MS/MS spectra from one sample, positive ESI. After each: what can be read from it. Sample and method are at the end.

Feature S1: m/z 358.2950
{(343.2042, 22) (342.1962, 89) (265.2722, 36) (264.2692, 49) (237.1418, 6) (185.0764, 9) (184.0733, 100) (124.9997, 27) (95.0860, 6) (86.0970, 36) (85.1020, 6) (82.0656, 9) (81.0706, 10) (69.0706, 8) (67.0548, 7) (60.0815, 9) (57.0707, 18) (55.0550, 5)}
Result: By mass alone: 95.0860 C7H11+, 86.0970 C5H12N+, 85.1020 C6H13+, 82.0656 C5H8N+, 81.0706 C6H9+, 69.0706 C5H9+, 67.0548 C5H7+, 60.0815 C3H10N+, 57.0707 C4H9+, 55.0550 C4H7+. Retention 567 s.

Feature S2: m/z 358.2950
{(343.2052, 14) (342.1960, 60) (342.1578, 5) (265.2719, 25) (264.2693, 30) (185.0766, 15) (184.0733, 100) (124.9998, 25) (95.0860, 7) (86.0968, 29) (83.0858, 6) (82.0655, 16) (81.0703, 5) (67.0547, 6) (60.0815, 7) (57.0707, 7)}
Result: By mass alone: 95.0860 C7H11+, 86.0968 C5H12N+, 83.0858 C6H11+, 82.0655 C5H8N+, 67.0547 C5H7+, 60.0815 C3H10N+, 57.0707 C4H9+. Retention 571 s.

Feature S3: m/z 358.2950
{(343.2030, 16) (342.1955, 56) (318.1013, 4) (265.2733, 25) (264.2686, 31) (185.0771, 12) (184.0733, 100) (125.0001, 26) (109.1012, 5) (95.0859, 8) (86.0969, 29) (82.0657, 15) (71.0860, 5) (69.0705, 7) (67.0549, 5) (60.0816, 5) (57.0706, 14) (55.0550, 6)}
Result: By mass alone: 95.0859 C7H11+, 86.0969 C5H12N+, 82.0657 C5H8N+, 69.0705 C5H9+, 67.0549 C5H7+, 60.0816 C3H10N+, 57.0706 C4H9+, 55.0550 C4H7+. Retention 570 s.

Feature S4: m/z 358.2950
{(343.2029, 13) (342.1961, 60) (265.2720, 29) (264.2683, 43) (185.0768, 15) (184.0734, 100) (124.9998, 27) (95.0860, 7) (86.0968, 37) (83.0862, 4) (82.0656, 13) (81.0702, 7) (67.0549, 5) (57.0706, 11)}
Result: By mass alone: 95.0860 C7H11+, 86.0968 C5H12N+, 82.0656 C5H8N+, 81.0702 C6H9+, 67.0549 C5H7+, 57.0706 C4H9+. Retention 572 s.

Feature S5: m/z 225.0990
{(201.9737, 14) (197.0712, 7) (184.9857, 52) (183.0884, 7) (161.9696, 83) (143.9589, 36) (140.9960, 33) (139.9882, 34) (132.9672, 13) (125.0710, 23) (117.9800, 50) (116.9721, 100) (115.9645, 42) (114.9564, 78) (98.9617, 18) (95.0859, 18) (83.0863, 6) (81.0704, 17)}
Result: Likely inorganic or metal-containing ion. A better scan would help confirm this. Retention 568 s.

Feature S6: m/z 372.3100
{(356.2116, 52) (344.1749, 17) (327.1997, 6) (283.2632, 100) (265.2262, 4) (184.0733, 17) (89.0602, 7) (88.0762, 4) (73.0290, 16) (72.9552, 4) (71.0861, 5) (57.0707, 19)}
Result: Best ion formula, uncertain: C21H42NO4+. A better scan would help confirm this. Retention 571 s.
Peak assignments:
57.0707 C4H9+
71.0861 C5H11+
73.0290 C3H5O2+
88.0762 C4H10NO+
283.2632 C18H35O2+ (C3H7NO2 lost)

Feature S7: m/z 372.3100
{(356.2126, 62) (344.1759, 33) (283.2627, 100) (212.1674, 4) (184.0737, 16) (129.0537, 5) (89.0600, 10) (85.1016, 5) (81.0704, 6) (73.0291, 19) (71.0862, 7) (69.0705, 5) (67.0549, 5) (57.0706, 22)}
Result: Best ion formula, uncertain: C21H42NO4+. A better scan would help confirm this. Retention 570 s.
Peak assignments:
57.0706 C4H9+
67.0549 C5H7+
69.0705 C5H9+
71.0862 C5H11+
73.0291 C3H5O2+
81.0704 C6H9+
85.1016 C6H13+
129.0537 C6H9O3+
283.2627 C18H35O2+ (C3H7NO2 lost)

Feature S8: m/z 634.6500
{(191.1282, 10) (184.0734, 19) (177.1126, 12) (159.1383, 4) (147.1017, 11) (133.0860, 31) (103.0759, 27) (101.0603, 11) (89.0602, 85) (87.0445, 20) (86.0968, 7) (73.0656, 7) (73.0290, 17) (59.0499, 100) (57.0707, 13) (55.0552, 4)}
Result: By mass alone: 89.0602 C4H9O2+, 87.0445 C4H7O2+, 86.0968 C5H12N+, 73.0290 C3H5O2+, 59.0499 C3H7O+, 57.0707 C4H9+. Possible markers: 89.0602 (polyethylene glycol unit). Retention 573 s.

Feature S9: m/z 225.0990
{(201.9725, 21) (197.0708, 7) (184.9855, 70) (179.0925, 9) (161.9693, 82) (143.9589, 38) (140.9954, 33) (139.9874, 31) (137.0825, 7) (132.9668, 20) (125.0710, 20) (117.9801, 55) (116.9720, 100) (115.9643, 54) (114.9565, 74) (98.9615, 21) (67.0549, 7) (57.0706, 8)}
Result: Likely inorganic or metal-containing ion. A better scan would help confirm this. Retention 572 s.

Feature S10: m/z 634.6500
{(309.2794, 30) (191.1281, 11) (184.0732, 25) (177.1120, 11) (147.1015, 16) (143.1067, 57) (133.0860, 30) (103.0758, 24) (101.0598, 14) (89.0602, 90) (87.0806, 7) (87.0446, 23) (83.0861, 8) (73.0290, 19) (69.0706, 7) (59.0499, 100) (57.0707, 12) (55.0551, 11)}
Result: By mass alone: 89.0602 C4H9O2+, 87.0446 C4H7O2+, 83.0861 C6H11+, 73.0290 C3H5O2+, 69.0706 C5H9+, 59.0499 C3H7O+, 57.0707 C4H9+, 55.0551 C4H7+. Possible markers: 89.0602 (polyethylene glycol unit). Retention 569 s.

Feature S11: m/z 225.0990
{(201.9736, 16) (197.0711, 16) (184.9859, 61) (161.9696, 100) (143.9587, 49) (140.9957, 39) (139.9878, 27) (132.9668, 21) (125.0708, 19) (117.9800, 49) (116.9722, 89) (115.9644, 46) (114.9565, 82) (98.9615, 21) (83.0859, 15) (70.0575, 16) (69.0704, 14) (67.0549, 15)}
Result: Likely inorganic or metal-containing ion. A better scan would help confirm this. Retention 567 s.

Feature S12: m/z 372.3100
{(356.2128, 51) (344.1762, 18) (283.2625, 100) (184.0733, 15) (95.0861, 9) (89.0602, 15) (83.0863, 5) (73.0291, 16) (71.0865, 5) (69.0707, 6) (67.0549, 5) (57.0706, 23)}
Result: Best ion formula, uncertain: C21H42NO4+. A better scan would help confirm this. Retention 569 s.
Peak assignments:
57.0706 C4H9+
67.0549 C5H7+
69.0707 C5H9+
71.0865 C5H11+
73.0291 C3H5O2+
83.0863 C6H11+
95.0861 C7H11+
283.2625 C18H35O2+ (C3H7NO2 lost)

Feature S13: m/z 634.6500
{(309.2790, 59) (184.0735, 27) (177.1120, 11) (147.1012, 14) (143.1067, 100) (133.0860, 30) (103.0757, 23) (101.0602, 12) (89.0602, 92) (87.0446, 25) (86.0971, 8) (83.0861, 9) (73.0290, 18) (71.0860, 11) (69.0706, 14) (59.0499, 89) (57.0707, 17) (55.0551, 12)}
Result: Best ion formula, uncertain: C42H84NO2+. Retention 568 s.
Peak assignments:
55.0551 C4H7+
57.0707 C4H9+
59.0499 C3H7O+
69.0706 C5H9+
71.0860 C5H11+
73.0290 C3H5O2+
83.0861 C6H11+
86.0971 C5H12N+
87.0446 C4H7O2+
101.0602 C5H9O2+
103.0757 C5H11O2+
143.1067 C8H15O2+
309.2790 C20H37O2+

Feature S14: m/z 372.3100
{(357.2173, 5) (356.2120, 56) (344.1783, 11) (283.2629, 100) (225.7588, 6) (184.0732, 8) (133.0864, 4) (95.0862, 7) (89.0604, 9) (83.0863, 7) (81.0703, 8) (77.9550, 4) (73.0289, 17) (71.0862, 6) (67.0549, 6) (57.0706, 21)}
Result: Best ion formula, uncertain: C21H42NO4+. A better scan would help confirm this. Retention 567 s.
Peak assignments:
57.0706 C4H9+
67.0549 C5H7+
71.0862 C5H11+
73.0289 C3H5O2+
81.0703 C6H9+
83.0863 C6H11+
95.0862 C7H11+
283.2629 C18H35O2+ (C3H7NO2 lost)

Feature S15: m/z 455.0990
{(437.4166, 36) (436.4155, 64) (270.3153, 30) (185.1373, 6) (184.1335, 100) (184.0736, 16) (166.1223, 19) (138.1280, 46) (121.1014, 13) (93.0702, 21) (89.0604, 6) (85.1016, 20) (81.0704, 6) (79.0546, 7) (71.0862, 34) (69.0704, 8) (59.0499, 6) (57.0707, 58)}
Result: By mass alone: 138.1280 C9H16N+, 121.1014 C9H13+, 93.0702 C7H9+, 89.0604 C4H9O2+, 85.1016 C6H13+, 81.0704 C6H9+, 79.0546 C6H7+, 71.0862 C5H11+, 69.0704 C5H9+, 59.0499 C3H7O+, 57.0707 C4H9+. Retention 568 s.

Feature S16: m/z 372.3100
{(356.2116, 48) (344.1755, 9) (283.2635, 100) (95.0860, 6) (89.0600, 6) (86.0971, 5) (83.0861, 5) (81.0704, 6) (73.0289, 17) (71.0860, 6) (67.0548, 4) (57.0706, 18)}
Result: Best ion formula, uncertain: C21H42NO4+. A better scan would help confirm this. Retention 572 s.
Peak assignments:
57.0706 C4H9+
67.0548 C5H7+
71.0860 C5H11+
73.0289 C3H5O2+
81.0704 C6H9+
83.0861 C6H11+
86.0971 C5H12N+
95.0860 C7H11+
283.2635 C18H35O2+ (C3H7NO2 lost)

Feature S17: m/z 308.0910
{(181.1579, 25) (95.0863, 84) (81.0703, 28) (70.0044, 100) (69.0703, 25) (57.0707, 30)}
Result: Best ion formula, uncertain: C18H14NO4+. A better scan would help confirm this. Retention 568 s.

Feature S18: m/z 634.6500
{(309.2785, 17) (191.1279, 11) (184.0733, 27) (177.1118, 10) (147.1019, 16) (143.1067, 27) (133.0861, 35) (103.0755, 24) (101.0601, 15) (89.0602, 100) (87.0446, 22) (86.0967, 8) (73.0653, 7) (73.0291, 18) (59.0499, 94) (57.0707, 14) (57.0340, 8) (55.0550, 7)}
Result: By mass alone: 89.0602 C4H9O2+, 87.0446 C4H7O2+, 86.0967 C5H12N+, 73.0291 C3H5O2+, 59.0499 C3H7O+, 57.0707 C4H9+, 57.0340 C3H5O+, 55.0550 C4H7+. Possible markers: 89.0602 (polyethylene glycol unit). Retention 570 s.

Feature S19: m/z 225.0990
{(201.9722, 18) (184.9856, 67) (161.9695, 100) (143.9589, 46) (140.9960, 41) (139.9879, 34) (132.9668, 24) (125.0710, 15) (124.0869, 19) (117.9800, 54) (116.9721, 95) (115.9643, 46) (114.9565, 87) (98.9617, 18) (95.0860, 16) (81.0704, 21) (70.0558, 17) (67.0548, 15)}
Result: Likely inorganic or metal-containing ion. A better scan would help confirm this. Retention 569 s.

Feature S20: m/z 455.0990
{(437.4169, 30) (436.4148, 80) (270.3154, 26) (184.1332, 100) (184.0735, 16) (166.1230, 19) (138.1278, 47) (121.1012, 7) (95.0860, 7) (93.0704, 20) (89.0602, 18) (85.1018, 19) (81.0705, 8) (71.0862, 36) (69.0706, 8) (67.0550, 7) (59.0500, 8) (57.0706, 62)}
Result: By mass alone: 95.0860 C7H11+, 93.0704 C7H9+, 89.0602 C4H9O2+, 85.1018 C6H13+, 81.0705 C6H9+, 71.0862 C5H11+, 69.0706 C5H9+, 67.0550 C5H7+, 59.0500 C3H7O+, 57.0706 C4H9+. Possible markers: 89.0602 (polyethylene glycol unit). Retention 569 s.

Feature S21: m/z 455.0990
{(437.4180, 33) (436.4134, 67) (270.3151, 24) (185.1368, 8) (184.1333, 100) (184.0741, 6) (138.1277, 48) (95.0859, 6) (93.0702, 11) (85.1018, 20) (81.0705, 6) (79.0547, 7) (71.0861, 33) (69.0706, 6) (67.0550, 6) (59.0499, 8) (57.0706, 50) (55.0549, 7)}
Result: By mass alone: 95.0859 C7H11+, 93.0702 C7H9+, 85.1018 C6H13+, 81.0705 C6H9+, 79.0547 C6H7+, 71.0861 C5H11+, 69.0706 C5H9+, 67.0550 C5H7+, 59.0499 C3H7O+, 57.0706 C4H9+, 55.0549 C4H7+. Retention 570 s.

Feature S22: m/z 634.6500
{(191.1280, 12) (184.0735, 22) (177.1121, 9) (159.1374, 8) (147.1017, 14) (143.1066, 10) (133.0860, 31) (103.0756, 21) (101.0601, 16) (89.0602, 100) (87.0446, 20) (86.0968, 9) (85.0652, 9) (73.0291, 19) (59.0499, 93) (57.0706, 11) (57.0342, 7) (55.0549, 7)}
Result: By mass alone: 89.0602 C4H9O2+, 87.0446 C4H7O2+, 86.0968 C5H12N+, 73.0291 C3H5O2+, 59.0499 C3H7O+, 57.0706 C4H9+, 57.0342 C3H5O+, 55.0549 C4H7+. Possible markers: 89.0602 (polyethylene glycol unit). Retention 571 s.

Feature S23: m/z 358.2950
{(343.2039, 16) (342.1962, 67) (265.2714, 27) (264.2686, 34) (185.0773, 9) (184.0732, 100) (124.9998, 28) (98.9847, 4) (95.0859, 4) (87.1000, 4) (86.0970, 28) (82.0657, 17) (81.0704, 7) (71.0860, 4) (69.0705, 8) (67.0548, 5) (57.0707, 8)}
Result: By mass alone: 86.0970 C5H12N+, 82.0657 C5H8N+, 81.0704 C6H9+, 69.0705 C5H9+, 67.0548 C5H7+, 57.0707 C4H9+. Retention 569 s.

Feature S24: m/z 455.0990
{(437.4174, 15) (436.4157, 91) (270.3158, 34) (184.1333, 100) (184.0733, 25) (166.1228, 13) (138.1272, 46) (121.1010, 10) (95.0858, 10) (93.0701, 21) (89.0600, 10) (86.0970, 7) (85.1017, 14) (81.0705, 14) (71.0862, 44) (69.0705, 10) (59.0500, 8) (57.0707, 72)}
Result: By mass alone: 95.0858 C7H11+, 93.0701 C7H9+, 89.0600 C4H9O2+, 86.0970 C5H12N+, 85.1017 C6H13+, 81.0705 C6H9+, 71.0862 C5H11+, 69.0705 C5H9+, 59.0500 C3H7O+, 57.0707 C4H9+. Retention 572 s.

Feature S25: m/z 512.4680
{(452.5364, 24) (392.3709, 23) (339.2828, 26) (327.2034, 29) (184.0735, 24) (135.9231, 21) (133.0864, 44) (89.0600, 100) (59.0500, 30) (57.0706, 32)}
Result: Best ion formula, uncertain: C31H62NO4+. A better scan would help confirm this. Retention 571 s.
Peak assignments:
57.0706 C4H9+
59.0500 C3H7O+

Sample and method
Organism or sample type: Papio
Acquired on: Q Exactive
Preparation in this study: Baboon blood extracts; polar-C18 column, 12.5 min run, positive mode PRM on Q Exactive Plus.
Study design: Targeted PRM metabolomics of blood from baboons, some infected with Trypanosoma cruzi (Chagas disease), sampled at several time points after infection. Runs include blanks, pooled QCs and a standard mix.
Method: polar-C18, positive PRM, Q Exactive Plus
Material: blood
Title: Massive UTEP BB Pos PRM 04192019
Accession: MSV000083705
